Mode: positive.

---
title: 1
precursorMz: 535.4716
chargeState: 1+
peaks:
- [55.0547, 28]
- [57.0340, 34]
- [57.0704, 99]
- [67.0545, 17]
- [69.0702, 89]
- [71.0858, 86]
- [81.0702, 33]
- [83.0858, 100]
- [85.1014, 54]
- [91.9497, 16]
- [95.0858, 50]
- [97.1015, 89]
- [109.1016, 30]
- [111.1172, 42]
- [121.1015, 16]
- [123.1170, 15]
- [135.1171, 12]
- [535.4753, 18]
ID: C34H63O4+; most likely C34H64O5 as [M+H-H2O]+. No structure assigned. Likely class: Glycerolipids. tR 20.6 min. Collision energy 27.5.
Peak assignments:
535.4753 = precursor
135.1171 = C10H15+
123.1170 = C9H15+
121.1015 = C9H13+
111.1172 = C8H15+
109.1016 = C8H13+
97.1015 = C7H13+
95.0858 = C7H11+
85.1014 = C6H13+
83.0858 = C6H11+
81.0702 = C6H9+
71.0858 = C5H11+
69.0702 = C5H9+
67.0545 = C5H7+
57.0704 = C4H9+
57.0340 = C3H5O+
55.0547 = C4H7+

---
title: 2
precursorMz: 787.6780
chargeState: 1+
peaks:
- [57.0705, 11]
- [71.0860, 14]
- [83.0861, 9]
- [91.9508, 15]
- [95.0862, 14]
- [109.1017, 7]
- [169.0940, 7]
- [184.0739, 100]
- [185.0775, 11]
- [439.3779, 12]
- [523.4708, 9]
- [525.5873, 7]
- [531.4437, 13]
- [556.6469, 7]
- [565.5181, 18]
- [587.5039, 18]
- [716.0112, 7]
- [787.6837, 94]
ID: By mass alone: 109.1017 C8H13+, 95.0862 C7H11+, 83.0861 C6H11+, 71.0860 C5H11+, 57.0705 C4H9+. tR 20.6 min. Collision energy 27.5.

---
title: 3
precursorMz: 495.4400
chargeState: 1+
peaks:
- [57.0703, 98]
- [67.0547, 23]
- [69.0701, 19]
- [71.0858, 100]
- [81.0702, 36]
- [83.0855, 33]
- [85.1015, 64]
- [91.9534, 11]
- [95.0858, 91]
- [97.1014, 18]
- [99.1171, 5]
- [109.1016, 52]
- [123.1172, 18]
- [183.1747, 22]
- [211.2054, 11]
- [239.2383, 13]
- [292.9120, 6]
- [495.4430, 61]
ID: Tentative composition C31H59O4+. tR 20.6 min. Collision energy 27.5.
Peak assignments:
495.4430 = precursor
239.2383 = C16H31O+
211.2054 = C14H27O+
183.1747 = C12H23O+
123.1172 = C9H15+
109.1016 = C8H13+
99.1171 = C7H15+
97.1014 = C7H13+
95.0858 = C7H11+
85.1015 = C6H13+
83.0855 = C6H11+
81.0702 = C6H9+
71.0858 = C5H11+
69.0701 = C5H9+
67.0547 = C5H7+
57.0703 = C4H9+

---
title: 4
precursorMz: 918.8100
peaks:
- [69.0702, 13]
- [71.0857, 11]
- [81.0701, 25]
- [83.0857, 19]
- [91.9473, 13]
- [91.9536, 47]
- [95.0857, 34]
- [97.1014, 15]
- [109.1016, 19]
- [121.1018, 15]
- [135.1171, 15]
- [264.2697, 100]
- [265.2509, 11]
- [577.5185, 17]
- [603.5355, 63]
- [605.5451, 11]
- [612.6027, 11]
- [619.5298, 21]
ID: Tentative composition C57H108NO7+. This spectrum alone may not be enough to confirm it. tR 20.6 min. Collision energy 27.5.
Peak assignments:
619.5298 = C39H71O5+
603.5355 = C39H71O4+
577.5185 = C37H69O4+
264.2697 = C18H34N+
135.1171 = C10H15+
121.1018 = C9H13+
109.1016 = C8H13+
97.1014 = C7H13+
95.0857 = C7H11+
83.0857 = C6H11+
81.0701 = C6H9+
71.0857 = C5H11+
69.0702 = C5H9+

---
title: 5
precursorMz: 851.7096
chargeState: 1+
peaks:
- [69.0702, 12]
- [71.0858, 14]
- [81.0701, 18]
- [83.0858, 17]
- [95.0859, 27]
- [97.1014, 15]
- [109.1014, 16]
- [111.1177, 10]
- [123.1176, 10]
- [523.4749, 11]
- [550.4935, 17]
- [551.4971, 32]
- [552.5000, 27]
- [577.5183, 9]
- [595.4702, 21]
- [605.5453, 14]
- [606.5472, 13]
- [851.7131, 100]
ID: Tentative composition C53H96NaO6+. tR 20.6 min. Collision energy 27.5.
Peak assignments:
851.7131 = precursor
605.5453 = C37H74NaO4+
595.4702 = C37H64NaO4+
123.1176 = C9H15+
111.1177 = C8H15+
109.1014 = C8H13+
97.1014 = C7H13+
95.0859 = C7H11+
83.0858 = C6H11+
81.0701 = C6H9+
71.0858 = C5H11+
69.0702 = C5H9+

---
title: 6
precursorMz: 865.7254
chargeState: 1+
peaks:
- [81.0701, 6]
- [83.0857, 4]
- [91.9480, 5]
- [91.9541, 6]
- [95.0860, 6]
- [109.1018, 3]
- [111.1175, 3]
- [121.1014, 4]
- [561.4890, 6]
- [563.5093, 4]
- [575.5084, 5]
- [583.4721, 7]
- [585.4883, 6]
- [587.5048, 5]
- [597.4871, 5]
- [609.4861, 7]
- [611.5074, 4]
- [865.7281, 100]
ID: Tentative composition C54H98NaO6+. tR 20.6 min. Collision energy 27.5.
Peak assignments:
865.7281 = precursor
609.4861 = C38H66NaO4+
575.5084 = C37H67O4+
563.5093 = C36H67O4+
121.1014 = C9H13+
111.1175 = C8H15+
109.1018 = C8H13+
95.0860 = C7H11+
83.0857 = C6H11+
81.0701 = C6H9+

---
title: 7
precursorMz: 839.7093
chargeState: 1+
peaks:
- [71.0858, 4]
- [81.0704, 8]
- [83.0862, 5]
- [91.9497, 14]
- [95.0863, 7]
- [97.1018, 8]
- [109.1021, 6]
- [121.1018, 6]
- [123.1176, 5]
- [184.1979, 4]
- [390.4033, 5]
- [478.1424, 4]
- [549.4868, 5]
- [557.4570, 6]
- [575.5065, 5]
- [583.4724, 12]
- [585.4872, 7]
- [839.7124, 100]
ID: Ion formula C52H96NaO6+; adduct and structure open. Likely class: Glycerolipids. This scan alone may not settle the call. tR 20.6 min. Collision energy 27.5.
Peak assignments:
839.7124 = precursor
583.4724 = C36H64NaO4+
123.1176 = C9H15+
121.1018 = C9H13+
109.1021 = C8H13+
97.1018 = C7H13+
95.0863 = C7H11+
83.0862 = C6H11+
81.0704 = C6H9+
71.0858 = C5H11+

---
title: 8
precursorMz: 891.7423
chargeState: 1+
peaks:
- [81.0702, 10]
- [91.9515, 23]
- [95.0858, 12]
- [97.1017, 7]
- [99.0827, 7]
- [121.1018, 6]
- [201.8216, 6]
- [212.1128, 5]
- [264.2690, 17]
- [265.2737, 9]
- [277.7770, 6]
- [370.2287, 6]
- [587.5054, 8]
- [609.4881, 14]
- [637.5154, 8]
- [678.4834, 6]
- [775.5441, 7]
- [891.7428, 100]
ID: Ion formula C56H100NaO6+; adduct and structure open. This scan alone may not settle the call. tR 20.6 min. Collision energy 27.5.

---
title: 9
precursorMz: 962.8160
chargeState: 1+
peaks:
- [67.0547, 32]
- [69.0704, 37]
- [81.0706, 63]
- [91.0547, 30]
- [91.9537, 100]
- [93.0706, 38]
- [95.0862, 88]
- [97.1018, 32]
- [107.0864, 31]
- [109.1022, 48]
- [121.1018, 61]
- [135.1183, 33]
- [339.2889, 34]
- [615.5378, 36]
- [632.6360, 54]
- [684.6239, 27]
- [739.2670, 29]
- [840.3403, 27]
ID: Tentative composition C62H108NO6+. tR 20.7 min. Collision energy 27.5.
Peak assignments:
632.6360 = C42H82NO2+
615.5378 = C40H71O4+
339.2889 = C21H39O3+
135.1183 = C10H15+
121.1018 = C9H13+
109.1022 = C8H13+
107.0864 = C8H11+
97.1018 = C7H13+
95.0862 = C7H11+
93.0706 = C7H9+
91.0547 = C7H7+
81.0706 = C6H9+
69.0704 = C5H9+
67.0547 = C5H7+

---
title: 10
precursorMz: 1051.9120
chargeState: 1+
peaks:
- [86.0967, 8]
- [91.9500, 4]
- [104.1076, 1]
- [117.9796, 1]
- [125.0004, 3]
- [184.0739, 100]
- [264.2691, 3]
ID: C63H124N2O7P+; most likely C63H120NO7P as [M+NH4]+. No structure assigned. tR 20.7 min. Collision energy 27.5.
Peak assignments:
184.0739 = C5H15NO4P+
86.0967 = C5H12N+
Structure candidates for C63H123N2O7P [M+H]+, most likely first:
CCCCCCCCC=CCCCCCCCCCCCCCC(=O)OC(C=CCCCCCCCCCCCCC)C(COP(=O)([O-])OCC[N+](C)(C)C)NC(=O)CCCCCCCCCCCCCCC (0.06)
CCCCCCCCC=CCCCCCCCCCCCC(=O)OC(C=CCCCCCCCCCCCCC)C(COP(=O)([O-])OCC[N+](C)(C)C)NC(=O)CCCCCCCCCCCCCCCCC (0.04)
not listed (0.90)

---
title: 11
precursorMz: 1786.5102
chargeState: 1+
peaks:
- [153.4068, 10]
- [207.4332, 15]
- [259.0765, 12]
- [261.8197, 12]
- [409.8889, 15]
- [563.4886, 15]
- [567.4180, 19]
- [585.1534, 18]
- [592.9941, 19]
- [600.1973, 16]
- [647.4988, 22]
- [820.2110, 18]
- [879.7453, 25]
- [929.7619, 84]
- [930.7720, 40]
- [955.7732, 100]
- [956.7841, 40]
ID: Tentative composition C116H201O12+. Another ion of the same compound would help confirm this. Much of the strong signal is not assigned to this ion. tR 20.7 min. Collision energy 27.5.

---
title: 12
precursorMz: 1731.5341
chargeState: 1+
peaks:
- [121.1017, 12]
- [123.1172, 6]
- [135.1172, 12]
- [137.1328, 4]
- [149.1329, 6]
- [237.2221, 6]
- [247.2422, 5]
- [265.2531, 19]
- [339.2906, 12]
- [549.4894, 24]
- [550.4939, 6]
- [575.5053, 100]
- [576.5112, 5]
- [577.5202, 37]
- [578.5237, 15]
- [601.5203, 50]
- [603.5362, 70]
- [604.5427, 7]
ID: Tentative composition C110H204NO12+. Another ion of the same compound would help confirm this. Much of the strong signal is not assigned to this ion. tR 20.7 min. Collision energy 27.5.

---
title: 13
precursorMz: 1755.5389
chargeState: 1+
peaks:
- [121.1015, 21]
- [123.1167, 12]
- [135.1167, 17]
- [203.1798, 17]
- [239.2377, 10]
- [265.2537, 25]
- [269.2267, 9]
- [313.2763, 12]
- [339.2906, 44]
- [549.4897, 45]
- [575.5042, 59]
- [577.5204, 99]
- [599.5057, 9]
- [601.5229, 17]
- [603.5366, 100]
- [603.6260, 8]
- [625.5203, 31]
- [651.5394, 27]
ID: Ion formula C112H204NO12+; adduct and structure open. Another ion of the same compound would help confirm this. Much of the strong signal is not assigned to this ion. tR 20.7 min. Collision energy 27.5.

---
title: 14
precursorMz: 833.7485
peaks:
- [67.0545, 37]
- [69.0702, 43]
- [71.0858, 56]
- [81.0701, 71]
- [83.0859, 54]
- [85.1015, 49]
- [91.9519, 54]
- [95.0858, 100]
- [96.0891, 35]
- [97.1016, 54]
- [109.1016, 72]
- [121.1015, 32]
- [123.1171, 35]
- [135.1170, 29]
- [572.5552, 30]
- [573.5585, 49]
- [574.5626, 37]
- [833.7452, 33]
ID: By mass alone: 135.1170 C10H15+, 123.1171 C9H15+, 121.1015 C9H13+, 109.1016 C8H13+, 97.1016 C7H13+, 95.0858 C7H11+, 85.1015 C6H13+, 83.0859 C6H11+, 81.0701 C6H9+, 71.0858 C5H11+, 69.0702 C5H9+, 67.0545 C5H7+. tR 20.7 min. Collision energy 27.5.

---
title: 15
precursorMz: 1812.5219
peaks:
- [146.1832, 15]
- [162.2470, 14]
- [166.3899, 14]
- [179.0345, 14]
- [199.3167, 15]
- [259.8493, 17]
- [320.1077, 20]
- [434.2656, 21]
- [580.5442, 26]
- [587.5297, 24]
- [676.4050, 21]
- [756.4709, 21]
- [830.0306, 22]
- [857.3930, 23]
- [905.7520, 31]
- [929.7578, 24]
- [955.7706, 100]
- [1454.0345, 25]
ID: Ion formula C116H204NaO12+; adduct and structure open. Another ion of the same compound would help confirm this. Much of the strong signal is not assigned to this ion. tR 20.7 min. Collision energy 27.5.

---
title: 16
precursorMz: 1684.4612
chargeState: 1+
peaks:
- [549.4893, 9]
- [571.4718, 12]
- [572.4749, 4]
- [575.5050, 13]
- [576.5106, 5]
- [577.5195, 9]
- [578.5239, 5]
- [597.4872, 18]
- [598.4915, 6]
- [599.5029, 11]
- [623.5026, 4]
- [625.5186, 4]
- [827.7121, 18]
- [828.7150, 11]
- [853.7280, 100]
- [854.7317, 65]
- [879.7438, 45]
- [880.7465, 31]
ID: Ion formula C106H196NaO12+; adduct and structure open. Another ion of the same compound would help confirm this. Much of the strong signal is not assigned to this ion. tR 20.7 min. Collision energy 27.5.

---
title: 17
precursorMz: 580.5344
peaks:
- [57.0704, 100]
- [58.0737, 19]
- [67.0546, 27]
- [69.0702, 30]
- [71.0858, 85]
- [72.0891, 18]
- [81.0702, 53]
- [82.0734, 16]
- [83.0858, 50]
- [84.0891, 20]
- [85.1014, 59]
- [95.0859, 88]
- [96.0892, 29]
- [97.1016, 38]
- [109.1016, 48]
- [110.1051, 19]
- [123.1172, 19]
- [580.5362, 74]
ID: By mass alone: 123.1172 C9H15+, 109.1016 C8H13+, 97.1016 C7H13+, 95.0859 C7H11+, 85.1014 C6H13+, 83.0858 C6H11+, 81.0702 C6H9+, 71.0858 C5H11+, 69.0702 C5H9+, 67.0546 C5H7+, 57.0704 C4H9+. Formula candidates: C36H70NO4+ 0.17. tR 20.7 min. Collision energy 27.5.

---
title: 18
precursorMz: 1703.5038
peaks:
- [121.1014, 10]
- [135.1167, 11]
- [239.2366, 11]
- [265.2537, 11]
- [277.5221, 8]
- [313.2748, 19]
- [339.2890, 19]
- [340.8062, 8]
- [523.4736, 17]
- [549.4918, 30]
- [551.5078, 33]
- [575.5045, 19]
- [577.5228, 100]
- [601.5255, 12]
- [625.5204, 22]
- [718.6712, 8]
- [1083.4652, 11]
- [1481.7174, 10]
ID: Tentative composition C108H200NO12+. Another ion of the same compound would help confirm this. Much of the strong signal is not assigned to this ion. tR 20.7 min. Collision energy 27.5.

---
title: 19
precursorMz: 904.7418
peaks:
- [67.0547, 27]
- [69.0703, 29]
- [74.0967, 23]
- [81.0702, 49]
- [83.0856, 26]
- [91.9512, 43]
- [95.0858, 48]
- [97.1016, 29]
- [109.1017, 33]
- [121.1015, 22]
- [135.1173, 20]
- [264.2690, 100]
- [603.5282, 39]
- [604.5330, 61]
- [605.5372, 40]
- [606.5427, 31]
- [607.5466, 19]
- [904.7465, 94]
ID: Tentative composition C57H100NaO6+. What was isolated is the M+1 isotope of that ion. The spectrum may be mixed. tR 20.7 min. Collision energy 27.5.

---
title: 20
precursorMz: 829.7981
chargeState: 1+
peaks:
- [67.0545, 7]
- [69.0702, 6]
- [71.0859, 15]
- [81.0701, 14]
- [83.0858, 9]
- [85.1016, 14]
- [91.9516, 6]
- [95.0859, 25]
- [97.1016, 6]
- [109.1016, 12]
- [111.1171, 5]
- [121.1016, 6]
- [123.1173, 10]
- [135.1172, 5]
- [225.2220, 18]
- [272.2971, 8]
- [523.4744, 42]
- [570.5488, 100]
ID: By mass alone: 135.1172 C10H15+, 123.1173 C9H15+, 121.1016 C9H13+, 111.1171 C8H15+, 109.1016 C8H13+, 97.1016 C7H13+, 95.0859 C7H11+, 85.1016 C6H13+, 83.0858 C6H11+, 81.0701 C6H9+, 71.0859 C5H11+, 69.0702 C5H9+, 67.0545 C5H7+. tR 20.8 min. Collision energy 27.5.

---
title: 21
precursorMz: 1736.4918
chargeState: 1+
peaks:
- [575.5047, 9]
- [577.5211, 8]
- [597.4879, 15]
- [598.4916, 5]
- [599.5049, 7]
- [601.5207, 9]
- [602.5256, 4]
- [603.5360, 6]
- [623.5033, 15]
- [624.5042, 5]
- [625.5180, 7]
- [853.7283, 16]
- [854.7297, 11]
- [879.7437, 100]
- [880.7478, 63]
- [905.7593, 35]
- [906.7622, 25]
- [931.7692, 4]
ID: Ion formula C110H200NaO12+; adduct and structure open. Another ion of the same compound would help confirm this. Much of the strong signal is not assigned to this ion. tR 20.8 min. Collision energy 27.5.

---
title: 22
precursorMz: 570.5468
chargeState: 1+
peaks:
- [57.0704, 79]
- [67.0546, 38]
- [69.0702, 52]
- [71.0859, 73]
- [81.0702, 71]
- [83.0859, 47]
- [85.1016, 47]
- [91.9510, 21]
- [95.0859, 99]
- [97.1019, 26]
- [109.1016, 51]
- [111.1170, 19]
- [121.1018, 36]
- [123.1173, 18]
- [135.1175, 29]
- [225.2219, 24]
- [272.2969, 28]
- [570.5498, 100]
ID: Formula candidates: C35H72NO4+ 0.82. Under C35H72NO4+: fragments: 272.2969 C17H38NO+, 225.2219 C15H29O+, 135.1175 C10H15+, 123.1173 C9H15+, 121.1018 C9H13+, 111.1170 C8H15+, 109.1016 C8H13+, 97.1019 C7H13+, 95.0859 C7H11+, 85.1016 C6H13+, 83.0859 C6H11+, 81.0702 C6H9+, 71.0859 C5H11+, 69.0702 C5H9+, 67.0546 C5H7+, 57.0704 C4H9+. tR 20.8 min. Collision energy 27.5.

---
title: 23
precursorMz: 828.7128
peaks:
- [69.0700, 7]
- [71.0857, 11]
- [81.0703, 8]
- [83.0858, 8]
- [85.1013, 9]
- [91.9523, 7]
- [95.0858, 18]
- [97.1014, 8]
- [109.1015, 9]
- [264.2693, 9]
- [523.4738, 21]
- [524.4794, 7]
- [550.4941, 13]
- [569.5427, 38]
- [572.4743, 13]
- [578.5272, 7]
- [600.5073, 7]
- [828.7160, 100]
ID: Tentative composition C51H96NaO6+. Likely class: Glycerolipids. What was isolated is the M+1 isotope of that ion. tR 20.8 min. Collision energy 27.5.

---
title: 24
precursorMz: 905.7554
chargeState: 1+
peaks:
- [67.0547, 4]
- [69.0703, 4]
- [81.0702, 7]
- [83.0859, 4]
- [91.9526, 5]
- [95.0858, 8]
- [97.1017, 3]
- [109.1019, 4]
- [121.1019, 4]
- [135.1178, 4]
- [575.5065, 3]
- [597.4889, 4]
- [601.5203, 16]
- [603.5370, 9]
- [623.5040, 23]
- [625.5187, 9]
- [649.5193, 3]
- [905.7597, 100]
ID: C59H101O6+; most likely C59H100O6 as [M+H]+. No structure assigned. tR 20.8 min. Collision energy 27.5.
Peak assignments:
905.7597 = precursor
649.5193 = C43H69O4+
625.5187 = C41H69O4+
623.5040 = C41H67O4+
603.5370 = C39H71O4+
601.5203 = C39H69O4+
597.4889 = C39H65O4+
575.5065 = C37H67O4+
135.1178 = C10H15+
121.1019 = C9H13+
109.1019 = C8H13+
97.1017 = C7H13+
95.0858 = C7H11+
83.0859 = C6H11+
81.0702 = C6H9+
69.0703 = C5H9+
67.0547 = C5H7+

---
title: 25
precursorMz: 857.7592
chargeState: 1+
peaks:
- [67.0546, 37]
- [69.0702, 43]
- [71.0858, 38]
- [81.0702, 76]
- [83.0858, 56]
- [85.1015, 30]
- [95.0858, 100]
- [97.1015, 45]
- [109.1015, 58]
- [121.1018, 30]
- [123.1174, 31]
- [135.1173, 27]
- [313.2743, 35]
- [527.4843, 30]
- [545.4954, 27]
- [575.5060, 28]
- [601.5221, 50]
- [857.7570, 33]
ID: C55H101O6+; most likely C55H100O6 as [M+H]+. No structure assigned. tR 20.8 min. Collision energy 27.5.
Peak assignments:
857.7570 = precursor
601.5221 = C39H69O4+
575.5060 = C37H67O4+
545.4954 = C36H65O3+
527.4843 = C36H63O2+
313.2743 = C19H37O3+
135.1173 = C10H15+
123.1174 = C9H15+
121.1018 = C9H13+
109.1015 = C8H13+
97.1015 = C7H13+
95.0858 = C7H11+
85.1015 = C6H13+
83.0858 = C6H11+
81.0702 = C6H9+
71.0858 = C5H11+
69.0702 = C5H9+
67.0546 = C5H7+

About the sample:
Organism: Mus musculus
MS platform: Thermo Q Exactive Orbitrap
Study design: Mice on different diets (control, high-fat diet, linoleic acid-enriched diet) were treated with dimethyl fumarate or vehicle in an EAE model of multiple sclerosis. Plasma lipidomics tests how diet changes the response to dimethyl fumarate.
Sample: material: blood plasma; treatment: vehicle; medium: linoleic acid-enriched diet; chromatography: Reversed phase; Thermo Acclaim C30 (150 x 2.1mm,3um)
Project: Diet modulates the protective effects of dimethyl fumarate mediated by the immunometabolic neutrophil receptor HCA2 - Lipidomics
